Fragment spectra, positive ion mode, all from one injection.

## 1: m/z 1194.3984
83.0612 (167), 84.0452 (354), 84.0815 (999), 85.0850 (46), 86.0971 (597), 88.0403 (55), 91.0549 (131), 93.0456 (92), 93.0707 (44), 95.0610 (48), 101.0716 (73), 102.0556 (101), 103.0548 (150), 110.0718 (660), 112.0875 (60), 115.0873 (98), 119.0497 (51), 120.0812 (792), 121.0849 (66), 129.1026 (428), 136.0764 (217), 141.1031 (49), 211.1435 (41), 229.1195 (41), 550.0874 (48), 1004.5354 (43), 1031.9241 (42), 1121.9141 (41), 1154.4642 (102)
Small ions: 120.0812 C8H10N+, 110.0718 C5H8N3+, 86.0971 C5H12N+, 84.0815 C5H10N+, 84.0452 C4H6NO+. Possible markers: 120.0812 (phenylalanine immonium), 110.0718 (histidine immonium), 86.0971 (leucine or isoleucine immonium). It comes off at 6.1 min.

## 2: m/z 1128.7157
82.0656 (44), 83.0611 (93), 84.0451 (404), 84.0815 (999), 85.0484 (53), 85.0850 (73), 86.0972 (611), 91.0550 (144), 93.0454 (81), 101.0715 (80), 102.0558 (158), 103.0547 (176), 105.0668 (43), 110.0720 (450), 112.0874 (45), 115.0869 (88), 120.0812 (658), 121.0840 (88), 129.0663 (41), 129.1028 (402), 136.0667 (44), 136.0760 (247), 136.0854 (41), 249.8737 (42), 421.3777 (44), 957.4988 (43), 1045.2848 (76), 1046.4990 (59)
Small ions: 120.0812 C8H10N+, 110.0720 C5H8N3+, 86.0972 C5H12N+, 84.0815 C5H10N+, 84.0451 C4H6NO+. Possible markers: 120.0812 (phenylalanine immonium), 110.0720 (histidine immonium), 86.0972 (leucine or isoleucine immonium). It comes off at 6.1 min.

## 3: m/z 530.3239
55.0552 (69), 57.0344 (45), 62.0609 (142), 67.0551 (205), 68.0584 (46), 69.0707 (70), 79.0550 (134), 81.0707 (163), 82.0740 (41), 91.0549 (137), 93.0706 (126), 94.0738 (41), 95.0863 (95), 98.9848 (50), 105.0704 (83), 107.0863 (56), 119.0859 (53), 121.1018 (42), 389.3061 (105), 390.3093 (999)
Ion formula C27H49NO7P+; adduct and structure open. Class: Glycerophospholipids. This scan alone may not settle the call. Estimated probability 0.98. It comes off at 3.0 min.

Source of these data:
Sample origin: Mus musculus
Mass spectrometer: Q Exactive Plus
This injection: material: lung tissue; treatment: influenza A virus infection; method: C8 reverse phase, positive polarity, ddMS2, Q Exactive Plus; extract: methanol-water then dichloromethane-methanol; latitude and longitude as deposited: 35.19 N, 97.44 W; health: influenza
Title: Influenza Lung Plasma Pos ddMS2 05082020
